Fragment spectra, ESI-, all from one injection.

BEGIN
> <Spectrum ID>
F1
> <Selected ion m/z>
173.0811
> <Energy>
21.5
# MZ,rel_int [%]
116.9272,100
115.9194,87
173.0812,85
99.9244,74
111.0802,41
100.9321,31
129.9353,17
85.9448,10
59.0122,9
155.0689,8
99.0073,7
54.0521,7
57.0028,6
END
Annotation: Reads as inorganic or metal-containing ion. Estimated probability 0.80. Observed at 3.9 min.

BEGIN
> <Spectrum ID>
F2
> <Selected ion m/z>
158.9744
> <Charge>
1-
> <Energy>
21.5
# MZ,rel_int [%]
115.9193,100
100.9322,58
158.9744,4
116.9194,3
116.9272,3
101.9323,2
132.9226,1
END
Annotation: Reads as inorganic or metal-containing ion. Estimated probability 0.80. Observed at 3.9 min.

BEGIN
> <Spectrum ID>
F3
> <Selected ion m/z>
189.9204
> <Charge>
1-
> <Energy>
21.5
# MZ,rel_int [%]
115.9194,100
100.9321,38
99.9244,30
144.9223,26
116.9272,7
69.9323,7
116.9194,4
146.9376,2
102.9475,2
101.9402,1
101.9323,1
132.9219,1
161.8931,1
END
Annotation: Reads as inorganic or metal-containing ion. Estimated probability 0.80. Observed at 3.9 min.

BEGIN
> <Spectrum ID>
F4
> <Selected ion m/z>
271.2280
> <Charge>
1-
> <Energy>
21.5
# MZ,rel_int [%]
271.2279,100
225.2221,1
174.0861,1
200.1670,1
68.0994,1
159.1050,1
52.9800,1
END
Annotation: Tentative composition C16H31O3-. Observed at 3.9 min.

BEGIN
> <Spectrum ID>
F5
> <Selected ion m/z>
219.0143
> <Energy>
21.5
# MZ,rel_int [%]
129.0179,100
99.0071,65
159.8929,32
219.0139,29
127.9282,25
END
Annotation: Tentative composition C7H7O8-. A better scan would help confirm this. The spectrum may be mixed. Observed at 3.9 min.

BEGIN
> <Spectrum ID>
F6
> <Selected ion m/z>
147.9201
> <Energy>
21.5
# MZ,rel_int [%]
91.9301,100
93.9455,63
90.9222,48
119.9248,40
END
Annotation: Reads as inorganic or metal-containing ion. Estimated probability 0.80. Observed at 3.9 min.

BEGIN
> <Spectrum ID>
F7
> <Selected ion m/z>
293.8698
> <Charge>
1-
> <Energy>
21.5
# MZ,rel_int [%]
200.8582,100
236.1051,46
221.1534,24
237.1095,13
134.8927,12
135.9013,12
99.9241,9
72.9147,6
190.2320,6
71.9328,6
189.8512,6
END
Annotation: Reads as inorganic or metal-containing ion. Estimated probability 0.80. Observed at 3.9 min.

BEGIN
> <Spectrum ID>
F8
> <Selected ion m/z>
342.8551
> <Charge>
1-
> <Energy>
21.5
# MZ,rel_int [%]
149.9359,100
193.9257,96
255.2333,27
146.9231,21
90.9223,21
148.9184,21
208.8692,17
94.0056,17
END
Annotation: Reads as inorganic or metal-containing ion. Estimated probability 0.80. Observed at 4.0 min.

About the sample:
Sample origin: Solanum lycopersicum
Instrument: Thermo Q Exactive Plus Orbitrap
Study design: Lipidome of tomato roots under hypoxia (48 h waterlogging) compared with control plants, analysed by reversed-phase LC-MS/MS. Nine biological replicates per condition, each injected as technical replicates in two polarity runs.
Material: roots
Treatment: hypoxia (48 h waterlogging)
Strain: Moneymaker
Method: C30 reversed phase, negative mode
Extract: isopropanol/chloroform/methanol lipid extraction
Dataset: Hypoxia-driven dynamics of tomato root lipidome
